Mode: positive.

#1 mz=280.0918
72.0815   4
81.0341   11 <C5H5O+ loss of C3H15NNaO5P>
84.0450   4
86.0970   17 <C5H12N+ loss of C3H8NaO6P>
97.0289   8 <C5H5O2+ loss of C3H15NNaO4P>
104.1074   85 <C5H14NO+ choline>
105.1107   5
118.0865   6 <C5H12NO2+ loss of C3H8NaO4P>
130.0500   8 <C5H8NO3+ loss of C3H12NaO3P>
150.0775   10
180.0656   10
208.0605   4
216.0867   4
216.1230   5
221.0186   100 <C5H11NaO6P+ loss of C3H9N>
222.0211   6
226.0709   7
244.0816   6
244.1179   5
262.0921   13
262.1284   8
280.0919   42 <C8H20NNaO6P+ precursor>
Interpretation: Likely Glycero-3-phosphocholine, C[N+](C)(C)CCOP(=O)([O-])OCC(O)CO (C8H20NO6P, [M+Na]+). Class: Glycerophospholipids. (p = 0.90). Eluted at 0.2 min.
Possible structures for C8H20NO6P [M+Na]+ (probability): Glycero-3-phosphocholine, C[N+](C)(C)CCOP(=O)([O-])OCC(O)CO (0.90); not listed (0.10)

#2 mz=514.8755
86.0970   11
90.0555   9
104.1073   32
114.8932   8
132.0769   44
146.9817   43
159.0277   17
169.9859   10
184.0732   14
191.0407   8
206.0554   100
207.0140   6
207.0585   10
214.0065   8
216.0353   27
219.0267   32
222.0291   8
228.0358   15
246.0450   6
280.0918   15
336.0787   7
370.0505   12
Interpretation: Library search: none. No confident formula. Fragments with one fitting formula: 104.1073 C5H14NO+, 90.0555 C3H8NO2+, 86.0970 C5H12N+. Eluted at 0.2 min.

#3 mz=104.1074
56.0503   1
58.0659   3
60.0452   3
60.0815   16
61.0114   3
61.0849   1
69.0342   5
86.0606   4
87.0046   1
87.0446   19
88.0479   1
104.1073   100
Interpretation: The ion is C5H14NO+. May be an in-source fragment. Eluted at 0.3 min.

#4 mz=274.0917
84.0450   33 <C4H6NO+ loss of C7H10O6>
102.0556   10 <C4H8NO2+ loss of C7H8O5>
113.0001   15
113.0714   11
121.0287   56 <C7H5O2+ loss of C4H11NO5>
122.0603   45 <C7H8NO+ loss of C4H8O6>
130.0501   100 <C5H8NO3+ loss of C6H8O4>
133.9663   11
140.0709   11 <C7H10NO2+ loss of C4H6O5>
142.0267   10
147.0765   44
150.0551   9 <C8H8NO2+ loss of C3H8O5>
151.0394   11 <C8H7O3+ loss of C3H9NO4>
151.9765   12
158.0814   15 <C7H12NO3+ loss of C4H4O4>
167.0339   17 <C8H7O4+ loss of C3H9NO3>
177.9926   10
196.0609   9 <C9H10NO4+ loss of C2H6O3>
197.0445   15 <C9H9O5+ loss of C2H7NO2>
205.9878   10
220.0370   46 <C11H8O5+•>
274.0928   10 <C11H16NO7+ precursor>
Interpretation: Best ion formula, uncertain: C11H16NO7+. (p = 0.89). Eluted at 0.3 min.
Possible structures (probability): N-acetylneuraminate, CC(=O)NC1C(O)CC(O)(C(=O)O)OC1C(O)C(O)CO as [M+H-2H2O]+ (0.30); 5-N-Acetyl-2-deoxy-2,3-didehydro-neuraminic acid, CC(=O)NC1C(O)C=C(C(=O)O)OC1C(O)C(O)CO as [M+H-H2O]+ (0.11); CC1=NC2C(C=C(C(=O)O)OC2C(O)C(O)CO)O1 as [M+H]+ (0.03); not listed (0.56)

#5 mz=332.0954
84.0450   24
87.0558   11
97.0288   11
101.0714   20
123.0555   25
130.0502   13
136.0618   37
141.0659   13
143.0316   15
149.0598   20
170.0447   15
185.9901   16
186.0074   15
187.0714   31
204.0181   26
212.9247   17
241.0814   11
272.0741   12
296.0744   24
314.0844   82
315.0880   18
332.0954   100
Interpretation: Best ion formula, uncertain: C11H19NNaO9+. Eluted at 0.3 min.

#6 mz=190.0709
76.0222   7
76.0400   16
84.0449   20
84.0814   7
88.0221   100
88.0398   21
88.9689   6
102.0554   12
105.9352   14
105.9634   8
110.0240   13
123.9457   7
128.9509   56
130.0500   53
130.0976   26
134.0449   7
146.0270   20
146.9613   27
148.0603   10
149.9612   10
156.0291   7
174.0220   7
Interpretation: C7H12NO5+; most likely C7H11NO5 as [M+H]+. No structure assigned. Much of the strong signal is not assigned to this ion. Eluted at 0.3 min.

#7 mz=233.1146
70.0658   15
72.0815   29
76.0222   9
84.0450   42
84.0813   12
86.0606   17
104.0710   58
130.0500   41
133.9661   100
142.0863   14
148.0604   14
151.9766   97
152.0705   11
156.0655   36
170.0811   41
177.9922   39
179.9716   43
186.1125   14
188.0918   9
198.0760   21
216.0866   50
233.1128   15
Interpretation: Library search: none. No confident formula. Fragments with one fitting formula: 142.0863 C7H12NO2+, 130.0500 C5H8NO3+, 104.0710 C4H10NO2+, 86.0606 C4H8NO+, 84.0813 C5H10N+, 84.0450 C4H6NO+, 72.0815 C4H10N+. Eluted at 0.3 min.

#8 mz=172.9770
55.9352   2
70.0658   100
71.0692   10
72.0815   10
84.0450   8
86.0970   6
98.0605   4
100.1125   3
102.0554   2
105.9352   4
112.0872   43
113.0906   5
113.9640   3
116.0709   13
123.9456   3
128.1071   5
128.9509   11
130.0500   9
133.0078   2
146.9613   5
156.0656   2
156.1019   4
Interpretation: Probably not a sample metabolite as such: iron adduct ion, FeC4H7NO3+. A better scan would help confirm this. (p = 0.94). Eluted at 0.3 min.

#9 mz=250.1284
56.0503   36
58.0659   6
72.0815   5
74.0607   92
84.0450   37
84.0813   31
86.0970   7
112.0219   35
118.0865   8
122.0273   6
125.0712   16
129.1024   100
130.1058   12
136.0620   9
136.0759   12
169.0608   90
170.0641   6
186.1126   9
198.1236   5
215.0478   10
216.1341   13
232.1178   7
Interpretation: Best ion formula, uncertain: C10H20NO6+. Much of the strong signal is not assigned to this ion. Eluted at 0.3 min.

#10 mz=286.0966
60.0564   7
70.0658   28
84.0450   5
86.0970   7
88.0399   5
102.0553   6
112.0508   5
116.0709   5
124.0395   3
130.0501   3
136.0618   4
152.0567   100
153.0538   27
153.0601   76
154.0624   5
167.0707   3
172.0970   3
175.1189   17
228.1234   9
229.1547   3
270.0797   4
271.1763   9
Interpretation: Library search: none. No confident formula. Fragments with one fitting formula: 116.0709 C5H10NO2+, 112.0508 C4H6N3O+, 102.0553 C4H8NO2+, 88.0399 C3H6NO2+, 86.0970 C5H12N+. Eluted at 0.4 min.

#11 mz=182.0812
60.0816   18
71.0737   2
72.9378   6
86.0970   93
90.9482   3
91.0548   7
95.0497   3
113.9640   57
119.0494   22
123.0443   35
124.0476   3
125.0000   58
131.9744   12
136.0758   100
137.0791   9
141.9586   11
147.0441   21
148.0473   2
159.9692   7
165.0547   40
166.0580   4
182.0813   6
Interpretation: Likely Tyrosine, NC(Cc1ccc(O)cc1)C(=O)O (C9H11NO3, [M+H]+). Eluted at 0.4 min.

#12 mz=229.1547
58.0659   2 <C3H8N+ loss of C8H13NO3>
60.0816   3 <C3H10N+ loss of C8H11NO3>
70.0658   7 <C4H8N+ loss of C7H13NO3>
72.0815   1 <C4H10N+ loss of C7H11NO3>
85.0403   1 <C3H5N2O+ loss of C8H16O2>
86.0970   1 <C5H12N+ loss of C6H9NO3>
96.0449   1 <C5H6NO+ loss of C6H15NO2>
97.0289   1 <C5H5O2+ loss of C6H16N2O>
98.0606   1 <C5H8NO+ loss of C6H13NO2>
109.0653   1 <C7H9O+ loss of C4H12N2O2>
113.9639   3
114.0553   1 <C5H8NO2+ loss of C6H13NO>
116.9636   1
124.0759   2 <C7H10NO+ loss of C4H11NO2>
128.9508   2
131.9745   1
142.0863   14 <C7H12NO2+ loss of C4H9NO>
143.0895   1
161.9610   1
170.0813   1 <C8H12NO3+ loss of C3H9N>
212.1280   1 <C11H18NO3+ loss of NH3>
229.1547   100 <C11H21N2O3+ precursor>
Interpretation: [M]+ of C11H21N2O3; best candidate, uncertain: Tmap, CC(C(=O)N1CCCC1C(=O)[O-])[N+](C)(C)C. Class: Carboxylic acids and derivatives. (p = 0.68). Eluted at 0.4 min.
Possible structures for C11H20N2O3 [M]+ (probability): Tmap, CC(C(=O)N1CCCC1C(=O)[O-])[N+](C)(C)C (0.68); not listed (0.32)

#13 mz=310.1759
70.0658   87 <C4H8N+>
71.0692   4
78.0180   1
84.0449   1
86.0970   1
98.0605   23 <C5H8NO+>
116.0709   23 <C5H10NO2+ loss of C10H14N2O2>
121.0287   3
126.0551   26 <C6H8NO2+ loss of C9H16N2O2>
127.0585   2
130.0501   2
136.0760   2
167.0339   1
167.1181   6 <C9H15N2O+ loss of C6H9NO3>
181.0443   2
195.1129   14 <C10H15N2O2+ loss of C5H9NO2>
196.1167   2
213.1234   100 <C10H17N2O3+ loss of C5H7NO>
214.1270   13
274.0918   3
292.1026   2
310.1761   42 <C15H24N3O4+ precursor>
Interpretation: Likely Pro-Pro-Pro, O=C(O)C1CCCN1C(=O)C1CCCN1C(=O)C1CCCN1 or a close isomer (C15H23N3O4, [M+H]+). Class: Polypeptides. (p = 0.78). Eluted at 0.4 min.
Possible structures for C15H23N3O4 [M+H]+ (probability): Pro-Pro-Pro, O=C(O)C1CCCN1C(=O)C1CCCN1C(=O)C1CCCN1 (0.78); not listed (0.22)

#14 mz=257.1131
56.0503   1
69.0342   2
70.0659   2 <C4H8N+ loss of C7H9NO5>
82.0657   6 <C5H8N+ loss of C6H9NO5>
84.0813   3 <C5H10N+ loss of C6H7NO5>
86.0970   4 <C5H12N+ loss of C6H5NO5>
97.0289   3 <C5H5O2+ loss of C6H12N2O3>
104.1074   31 <C5H14NO+ loss of C6H3NO4>
105.1107   2
108.0448   24 <C6H6NO+ loss of C5H11NO4>
110.0716   2
115.0392   2 <C5H7O3+ loss of C6H10N2O2>
125.0000   3
125.0711   57 <C6H9N2O+ loss of C5H8O4>
126.0744   4
126.0789   2
149.0233   5 <C8H5O3+ loss of C3H12N2O2>
200.0917   3 <C9H14NO4+ loss of C2H3NO>
215.9118   2
240.0867   36 <C11H14NO5+ loss of NH3>
241.0899   4
257.1131   100 <C11H17N2O5+ precursor>
Interpretation: [M+H]+ of C11H16N2O5; best candidate, uncertain: 1-(beta-Ribofuranosyl)-1,4-dihydronicotinamide, NC(=O)C1=CN(C2OC(CO)C(O)C2O)C=CC1. (p = 0.53). Eluted at 0.4 min.
Possible structures for C11H16N2O5 [M+H]+ (probability): 1-(beta-Ribofuranosyl)-1,4-dihydronicotinamide, NC(=O)C1=CN(C2OC(CO)C(O)C2O)C=CC1 (0.53); O=C(NC1OC(CO)C(O)C1O)C1=CN=CCC1 (0.04); not listed (0.43)

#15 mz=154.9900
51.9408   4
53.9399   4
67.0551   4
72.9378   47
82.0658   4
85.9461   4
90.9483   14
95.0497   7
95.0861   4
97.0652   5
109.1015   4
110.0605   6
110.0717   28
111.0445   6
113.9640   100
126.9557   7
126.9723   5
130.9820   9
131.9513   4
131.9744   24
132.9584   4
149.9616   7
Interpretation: Reads as inorganic or metal-containing ion. (p = 0.80). Eluted at 0.4 min.

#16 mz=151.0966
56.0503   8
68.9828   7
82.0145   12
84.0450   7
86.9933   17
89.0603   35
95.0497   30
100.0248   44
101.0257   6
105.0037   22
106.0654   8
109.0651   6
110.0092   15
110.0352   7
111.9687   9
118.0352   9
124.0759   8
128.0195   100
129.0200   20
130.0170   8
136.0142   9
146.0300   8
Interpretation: The ion is C6H15O4+. Much of the strong signal is not assigned to this ion. Eluted at 0.4 min.

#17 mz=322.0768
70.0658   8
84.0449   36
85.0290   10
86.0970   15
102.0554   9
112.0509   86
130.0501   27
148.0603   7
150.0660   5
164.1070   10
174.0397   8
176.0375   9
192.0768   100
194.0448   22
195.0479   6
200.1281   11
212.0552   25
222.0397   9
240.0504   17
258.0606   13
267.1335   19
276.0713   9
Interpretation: C11H16NO10+; most likely C11H15NO10 as [M+H]+. No structure assigned. Eluted at 0.4 min.

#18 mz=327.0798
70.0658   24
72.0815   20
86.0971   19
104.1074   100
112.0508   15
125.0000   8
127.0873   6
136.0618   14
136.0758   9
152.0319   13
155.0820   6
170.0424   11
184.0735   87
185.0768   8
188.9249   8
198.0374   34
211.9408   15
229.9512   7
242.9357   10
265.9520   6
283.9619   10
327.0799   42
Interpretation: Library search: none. Tentative formulas, best first: C11H16N2NaO8+ (score 0.39, explains 60%). Precursor loses C5H7NO3 to 198.0374. Fragments with one fitting formula: 155.0820 C7H11N2O2+, 136.0758 C8H10NO+, 136.0618 C5H6N5+, 127.0873 C6H11N2O+, 112.0508 C4H6N3O+, 104.1074 C5H14NO+, 86.0971 C5H12N+, 70.0658 C4H8N+. Eluted at 0.4 min.

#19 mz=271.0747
60.0564   7
70.0658   14 <C4H8N+>
72.0815   5 <C4H10N+ loss of C7H5NO4S>
84.0814   19 <C5H10N+ loss of C6H5NO4S>
130.0977   6
134.0602   12 <C8H8NO+ loss of C3H7NO3S>
150.0550   15 <C8H8NO2+ loss of C3H7NO2S>
152.0707   100 <C8H10NO2+ loss of C3H5NO2S>
153.0738   8
157.9900   19
168.1384   18
170.1542   8
173.1285   10
175.0867   6 <C10H11N2O+ loss of CH4O3S>
176.0946   18 <C10H12N2O+•>
203.9955   10
214.1437   7
217.9747   10
219.0765   17 <C11H11N2O3+ loss of H4OS>
227.0847   17 <C10H15N2O2S+ loss of CO2>
237.0869   10 <C11H13N2O4+ loss of H2S>
271.0746   50 <C11H15N2O4S+ precursor>
Interpretation: C11H15N2O4S+; most likely C11H14N2O4S as [M+H]+. No structure assigned. (p = 0.76). Eluted at 0.5 min.
Possible structures for C11H14N2O4S [M+H]+ (probability): Cc1ncc(CO)c(C2NC(C(=O)O)CS2)c1O (0.23); Cc1ncc(CO)c(C=NC(CS)C(=O)O)c1O (in silico) (0.04); not listed (0.73)

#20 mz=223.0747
56.0503   6 <C3H6N+ loss of C4H9NO4S>
70.0658   3
88.0221   36 <C3H6NS+ loss of C4H9NO4>
103.0395   6 <C4H7O3+ loss of C3H8N2OS>
107.0859   3
109.0288   4
113.9640   4 <C3NO2S+ loss of C4H15NO2>
125.0962   4
127.0391   8 <C6H7O3+ loss of CH8N2OS>
134.0272   100 <C4H8NO2S+ loss of C3H7NO2>
135.0306   4
137.0460   11
137.9644   6
141.9588   4
155.9747   14
156.9826   5
159.9459   3
172.9522   4
177.9564   6
193.0721   14
200.9723   11
223.0747   11 <C7H15N2O4S+ precursor>
Interpretation: Likely Cystathionine, NC(CCSCC(N)C(=O)O)C(=O)O (C7H14N2O4S, [M+H]+). Class: Carboxylic acids and derivatives. (p = 0.76). Eluted at 0.5 min.
Possible structures for C7H14N2O4S [M+H]+ (probability): Cystathionine, NC(CCSCC(N)C(=O)O)C(=O)O (0.76); not listed (0.24)

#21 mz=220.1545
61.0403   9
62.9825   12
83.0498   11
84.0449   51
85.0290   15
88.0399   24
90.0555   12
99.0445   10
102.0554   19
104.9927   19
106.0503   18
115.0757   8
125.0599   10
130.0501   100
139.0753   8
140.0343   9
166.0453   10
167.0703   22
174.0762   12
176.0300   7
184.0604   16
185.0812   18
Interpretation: Best ion formula, uncertain: C10H22NO4+. Much of the strong signal is not assigned to this ion. Eluted at 0.5 min.

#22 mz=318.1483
56.0503   3
70.0658   100 <C4H8N+>
71.0692   5
72.0814   3
86.0970   14 <C5H12N+>
99.0446   5 <C5H7O2+>
102.0554   11 <C4H8NO2+>
104.0533   18 <C4H10NS+>
120.0810   3
130.0500   3
144.0654   5 <C6H10NO3+ loss of C7H14N2OS>
148.0603   4
153.1023   56 <C8H13N2O+ loss of C5H11NO3S>
154.1055   5
157.1337   3
173.1285   3
181.0859   2
201.1057   34 <C9H17N2OS+ loss of C4H7NO3>
202.1092   5
221.0955   13 <C8H17N2O3S+ loss of C5H7NO>
229.1006   19 <C10H17N2O2S+ loss of C3H7NO2>
318.1481   9 <C13H24N3O4S+ precursor>
Interpretation: Tentatively Pro-Met-Ala, CSCCC(NC(=O)C1CCCN1)C(=O)NC(C)C(=O)O or a related isomer (C13H23N3O4S, [M+H]+). Class: Carboxylic acids and derivatives. (p = 0.62). Eluted at 0.5 min.
Possible structures for C13H23N3O4S [M+H]+ (probability): Pro-Met-Ala, CSCCC(NC(=O)C1CCCN1)C(=O)NC(C)C(=O)O (0.62); not listed (0.38)

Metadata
Organism or sample type: Homo sapiens
MS platform: Q Exactive
Study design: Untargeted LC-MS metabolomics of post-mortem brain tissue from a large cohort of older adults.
Material: brain tissue
Study: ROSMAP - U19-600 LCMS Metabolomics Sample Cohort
